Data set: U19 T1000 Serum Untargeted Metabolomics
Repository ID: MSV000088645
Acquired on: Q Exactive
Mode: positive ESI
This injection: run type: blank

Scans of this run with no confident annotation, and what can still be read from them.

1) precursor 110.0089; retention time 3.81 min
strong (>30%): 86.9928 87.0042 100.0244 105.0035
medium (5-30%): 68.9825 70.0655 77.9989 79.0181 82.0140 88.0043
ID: Probably not a sample metabolite as such: magnesium adduct ion, MgC3H4NO2+. Estimated probability 0.94.

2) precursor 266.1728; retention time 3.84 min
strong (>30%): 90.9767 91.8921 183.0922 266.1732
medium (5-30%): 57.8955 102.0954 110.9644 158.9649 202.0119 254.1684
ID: Ion formula C13H25NNaO3+; adduct and structure open. This ion alone may not settle the call. Some main peaks are unassigned, so the spectrum may be mixed.

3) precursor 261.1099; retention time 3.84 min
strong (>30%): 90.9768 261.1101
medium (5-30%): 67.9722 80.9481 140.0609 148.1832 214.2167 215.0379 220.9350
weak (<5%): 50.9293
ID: Ion formula C13H18NaO4+; adduct and structure open. This ion alone may not settle the call. Some main peaks are unassigned, so the spectrum may be mixed.

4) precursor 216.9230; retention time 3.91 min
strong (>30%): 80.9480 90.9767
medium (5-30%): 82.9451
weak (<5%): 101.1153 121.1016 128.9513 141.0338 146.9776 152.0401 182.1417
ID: Probably not a sample metabolite as such: salt cluster ion, C2O2ClF3Na3+. Estimated probability 0.97.

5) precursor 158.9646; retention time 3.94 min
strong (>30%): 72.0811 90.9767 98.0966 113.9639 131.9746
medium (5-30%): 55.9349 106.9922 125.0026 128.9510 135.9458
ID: Reads as inorganic or metal-containing ion. A better scan would help confirm this. Estimated probability 0.78.

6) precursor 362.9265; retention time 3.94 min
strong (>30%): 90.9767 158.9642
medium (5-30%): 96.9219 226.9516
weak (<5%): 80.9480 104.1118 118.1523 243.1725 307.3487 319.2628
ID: Probably not a sample metabolite as such: salt cluster ion, C5H5O10Na6+. Estimated probability 0.94.

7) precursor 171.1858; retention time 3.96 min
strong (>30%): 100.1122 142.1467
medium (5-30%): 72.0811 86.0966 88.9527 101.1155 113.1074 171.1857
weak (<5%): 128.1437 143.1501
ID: C10H23N2+; most likely C10H22N2 as [M+H]+. No structure assigned. Estimated probability 0.89.
Peak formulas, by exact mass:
- 72.0811 C4H10N+ (loss of C6H13N)
- 86.0966 C5H12N+ (loss of C5H11N)
- 100.1122 C6H14N+ (loss of C4H9N)
- 113.1074 C6H13N2+ (loss of C4H10)
- 171.1857 C10H23N2+ precursor
Chance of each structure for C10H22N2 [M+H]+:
- N,N,N',N'-tetraethylethene-1,2-diamine, CCN(C=CN(CC)CC)CC 17%
- none of these 83%

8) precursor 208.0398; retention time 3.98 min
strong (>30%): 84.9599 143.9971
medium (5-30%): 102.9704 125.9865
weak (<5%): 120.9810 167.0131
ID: Probably not a sample metabolite as such: calcium adduct ion, CaC7H10N3O2+. Estimated probability 0.80.

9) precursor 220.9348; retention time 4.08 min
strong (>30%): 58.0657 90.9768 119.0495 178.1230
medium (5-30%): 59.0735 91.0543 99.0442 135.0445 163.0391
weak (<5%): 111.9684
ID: Reads as inorganic or metal-containing ion. A better scan would help confirm this. Estimated probability 0.78.

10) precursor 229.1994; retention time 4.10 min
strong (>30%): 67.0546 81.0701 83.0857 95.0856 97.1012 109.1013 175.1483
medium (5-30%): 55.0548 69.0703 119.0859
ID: Ion formula C13H26NO2+; adduct and structure open. What was isolated is the M+1 isotope of that ion. Estimated probability 0.98.

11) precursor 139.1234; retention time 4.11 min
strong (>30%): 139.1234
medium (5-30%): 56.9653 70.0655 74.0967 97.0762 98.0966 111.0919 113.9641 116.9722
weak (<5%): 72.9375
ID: Best ion formula, uncertain: C8H15N2+. A better scan would help confirm this. Estimated probability 0.72.
Peak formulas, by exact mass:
- 70.0655 C4H8N+ (loss of C4H7N)
- 74.0967 C4H12N+ (loss of C4H3N)
- 97.0762 C5H9N2+ (loss of C3H6)
- 98.0966 C6H12N+ (loss of C2H3N)
- 111.0919 C6H11N2+ (loss of C2H4)
- 139.1234 C8H15N2+ precursor

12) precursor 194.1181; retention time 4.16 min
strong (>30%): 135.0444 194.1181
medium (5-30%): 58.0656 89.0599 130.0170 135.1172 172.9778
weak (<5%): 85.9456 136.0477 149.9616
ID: Best ion formula, uncertain: C11H16NO2+. Estimated probability 0.62.
Peak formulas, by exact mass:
- 58.0656 C3H8N+
- 135.0444 C8H7O2+ (loss of C3H9N)
- 135.1172 C10H15+ (loss of CHNO2)
- 194.1181 C11H16NO2+ precursor
Chance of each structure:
- (3-carboxyphenyl)methyl-trimethylazanium, C[N+](C)(C)Cc1cccc(C(=O)O)c1 as [M]+ 34%
- (4-carboxyphenyl)methyl-trimethylazanium, C[N+](C)(C)Cc1ccc(C(=O)O)cc1 as [M]+ 12%
- 1,3-Benzodioxolylbutanamine, CCC(N)Cc1ccc2c(c1)OCO2 as [M+H]+ 5%
- none of these 49%

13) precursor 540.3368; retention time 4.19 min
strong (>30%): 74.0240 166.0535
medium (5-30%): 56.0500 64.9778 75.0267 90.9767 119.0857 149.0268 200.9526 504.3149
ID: Best ion formula, uncertain: C29H50NO6S+. Likely class: Steroids and steroid derivatives. Estimated probability 0.81.
Peak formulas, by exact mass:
- 56.0500 C3H6N+
- 74.0240 C2H4NO2+
- 119.0857 C9H11+
- 149.0268 C5H9O3S+
- 166.0535 C5H12NO3S+
- 504.3149 C29H46NO4S+ (loss of 2 H2O)
Chance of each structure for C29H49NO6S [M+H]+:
- CC(CCC(=O)N1CCCC1CS(=O)(=O)O)C1CCC2C3CCC4CC(O)CCC4(C)C3CC(O)C12C 12%
- CC(CCC(=O)N1CCCC(S(=O)(=O)O)C1)C1CCC2C3CCC4CC(O)CCC4(C)C3CC(O)C12C 6%
- CC(CCC(=O)N1CCCC1CS(=O)(=O)O)C1CCC2C3C(O)CC4CC(O)CCC4(C)C3CCC12C 4%
- CC(CCC(=O)N1CCC(S(=O)(=O)O)CC1)C1CCC2C3CCC4CC(O)CCC4(C)C3CC(O)C12C 4%
- none of these 74%

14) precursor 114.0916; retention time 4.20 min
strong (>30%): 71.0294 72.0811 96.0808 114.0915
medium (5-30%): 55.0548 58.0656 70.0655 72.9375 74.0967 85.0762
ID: C6H12NO+; most likely C6H11NO as [M+H]+. No structure assigned. Estimated probability 0.87.
Peak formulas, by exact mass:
- 55.0548 C4H7+ (loss of C2H5NO)
- 58.0656 C3H8N+ (loss of C3H4O)
- 70.0655 C4H8N+ (loss of C2H4O)
- 72.0811 C4H10N+ (loss of C2H2O)
- 96.0808 C6H10N+ (loss of H2O)
- 114.0915 C6H12NO+ precursor
Chance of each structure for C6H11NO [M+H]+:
- 3-iminohexan-2-one, CCCC(=N)C(C)=O 8%
- 2-Acetylpyrrolidine, CC(=O)C1CCCN1 5%
- 5-iminohexan-2-one, CC(=N)CCC(C)=O 3%
- none of these 84%

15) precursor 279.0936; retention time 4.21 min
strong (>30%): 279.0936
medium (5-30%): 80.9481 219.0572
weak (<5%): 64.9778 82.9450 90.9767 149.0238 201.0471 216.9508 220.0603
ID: Best ion formula, uncertain: C18H16OP+. A better scan would help confirm this.

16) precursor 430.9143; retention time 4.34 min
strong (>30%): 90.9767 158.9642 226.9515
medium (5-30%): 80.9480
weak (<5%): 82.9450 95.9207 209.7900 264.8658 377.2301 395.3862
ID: Probably not a sample metabolite as such: salt cluster ion, C6H6O12Na7+. Estimated probability 0.84.

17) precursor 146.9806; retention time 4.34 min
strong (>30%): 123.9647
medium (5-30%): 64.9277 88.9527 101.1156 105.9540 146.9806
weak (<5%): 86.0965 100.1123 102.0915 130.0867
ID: Reads as inorganic or metal-containing ion. Estimated probability 0.80.

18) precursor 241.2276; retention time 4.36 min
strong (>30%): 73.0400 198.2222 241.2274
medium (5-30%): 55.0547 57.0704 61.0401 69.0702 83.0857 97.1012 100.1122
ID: C14H29N2O+; most likely C14H28N2O as [M+H]+. No structure assigned. Estimated probability 0.89.
Peak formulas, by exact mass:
- 55.0547 C4H7+
- 57.0704 C4H9+
- 69.0702 C5H9+
- 73.0400 C2H5N2O+
- 83.0857 C6H11+
- 97.1012 C7H13+
- 100.1122 C6H14N+
- 198.2222 C13H28N+ (loss of HNCO)
- 241.2274 C14H29N2O+ precursor
Chance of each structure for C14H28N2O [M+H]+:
- 5,5-dipentyl-1,3-diazinan-2-one, CCCCCC1(CCCCC)CNC(=O)NC1 8%
- 4-undecylimidazolidin-2-one, CCCCCCCCCCCC1CNC(=O)N1 8%
- none of these 84%

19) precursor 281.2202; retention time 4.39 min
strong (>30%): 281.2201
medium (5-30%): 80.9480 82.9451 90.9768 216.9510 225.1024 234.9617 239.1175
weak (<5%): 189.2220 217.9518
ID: Ion formula C14H30N2NaO2+; adduct and structure open. This ion alone may not settle the call.

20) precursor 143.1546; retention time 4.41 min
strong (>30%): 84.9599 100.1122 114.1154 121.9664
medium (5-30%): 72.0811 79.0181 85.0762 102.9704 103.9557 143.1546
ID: C8H19N2+; most likely C8H18N2 as [M+H]+. No structure assigned. Estimated probability 0.75.
Peak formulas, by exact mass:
- 72.0811 C4H10N+ (loss of C4H9N)
- 85.0762 C4H9N2+ (loss of C4H10)
- 100.1122 C6H14N+ (loss of C2H5N)
- 143.1546 C8H19N2+ precursor

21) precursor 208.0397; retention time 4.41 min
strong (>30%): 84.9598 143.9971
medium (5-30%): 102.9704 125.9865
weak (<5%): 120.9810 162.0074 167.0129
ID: Probably not a sample metabolite as such: calcium adduct ion, CaC7H10N3O2+. Estimated probability 0.80.

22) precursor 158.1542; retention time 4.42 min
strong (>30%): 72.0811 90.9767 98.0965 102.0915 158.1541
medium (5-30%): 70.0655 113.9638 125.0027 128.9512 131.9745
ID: C9H20NO+; most likely C9H19NO as [M+H]+. No structure assigned.

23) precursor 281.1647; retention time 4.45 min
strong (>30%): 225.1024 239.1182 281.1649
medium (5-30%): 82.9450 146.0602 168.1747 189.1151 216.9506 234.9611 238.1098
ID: Best ion formula, uncertain: C18H21N2O+. Estimated probability 0.73.
Peak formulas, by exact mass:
- 146.0602 C9H8NO+
- 189.1151 C12H15NO+•
- 225.1024 C14H13N2O+ (loss of C4H8)
- 238.1098 C15H14N2O+•
- 239.1182 C15H15N2O+ (loss of C3H6)
- 281.1649 C18H21N2O+ precursor

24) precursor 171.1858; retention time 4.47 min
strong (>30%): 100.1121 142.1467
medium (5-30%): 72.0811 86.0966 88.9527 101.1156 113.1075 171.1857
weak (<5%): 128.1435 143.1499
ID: C10H23N2+; most likely C10H22N2 as [M+H]+. No structure assigned. Estimated probability 0.89.
Peak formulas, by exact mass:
- 72.0811 C4H10N+ (loss of C6H13N)
- 86.0966 C5H12N+ (loss of C5H11N)
- 100.1121 C6H14N+ (loss of C4H9N)
- 113.1075 C6H13N2+ (loss of C4H10)
- 128.1435 C8H18N+ (loss of C2H5N)
- 171.1857 C10H23N2+ precursor
Chance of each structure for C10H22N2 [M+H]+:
- N,N,N',N'-tetraethylethene-1,2-diamine, CCN(C=CN(CC)CC)CC 17%
- none of these 83%

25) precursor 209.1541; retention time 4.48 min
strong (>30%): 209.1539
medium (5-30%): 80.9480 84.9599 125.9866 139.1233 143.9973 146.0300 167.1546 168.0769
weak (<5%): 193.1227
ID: Best ion formula, uncertain: C13H21O2+. This ion alone may not settle the call.

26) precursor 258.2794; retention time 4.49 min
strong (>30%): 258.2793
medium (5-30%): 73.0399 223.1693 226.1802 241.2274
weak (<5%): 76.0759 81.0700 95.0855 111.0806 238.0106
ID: Best ion formula, uncertain: C16H36NO+. A better scan would help confirm this.

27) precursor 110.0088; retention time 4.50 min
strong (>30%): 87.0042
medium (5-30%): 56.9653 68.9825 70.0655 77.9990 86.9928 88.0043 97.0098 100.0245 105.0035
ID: Probably not a sample metabolite as such: magnesium adduct ion, MgC3H4NO2+. Estimated probability 0.94.

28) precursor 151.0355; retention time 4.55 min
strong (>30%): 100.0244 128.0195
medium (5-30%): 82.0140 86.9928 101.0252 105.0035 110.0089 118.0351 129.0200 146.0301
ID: Probably not a sample metabolite as such: magnesium adduct ion, MgC5H7N2O2+. Estimated probability 0.79.

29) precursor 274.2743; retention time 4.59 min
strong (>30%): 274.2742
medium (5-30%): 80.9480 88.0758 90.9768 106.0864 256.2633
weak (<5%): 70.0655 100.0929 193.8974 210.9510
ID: Ion formula C16H36NO2+; adduct and structure open.

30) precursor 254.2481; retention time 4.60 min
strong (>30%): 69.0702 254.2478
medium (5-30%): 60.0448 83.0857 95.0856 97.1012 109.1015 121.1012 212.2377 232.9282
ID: C16H32NO+; most likely C16H31NO as [M+H]+. No structure assigned. Estimated probability 0.84.
Peak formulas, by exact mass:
- 60.0448 C2H6NO+
- 69.0702 C5H9+
- 83.0857 C6H11+
- 95.0856 C7H11+
- 97.1012 C7H13+
- 109.1015 C8H13+
- 121.1012 C9H13+
- 212.2377 C14H30N+ (loss of C2H2O)
- 254.2478 C16H32NO+ precursor
Chance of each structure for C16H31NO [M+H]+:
- N-[(E)-tetradec-2-enyl]acetamide, CCCCCCCCCCCC=CCNC(C)=O 21%
- none of these 79%
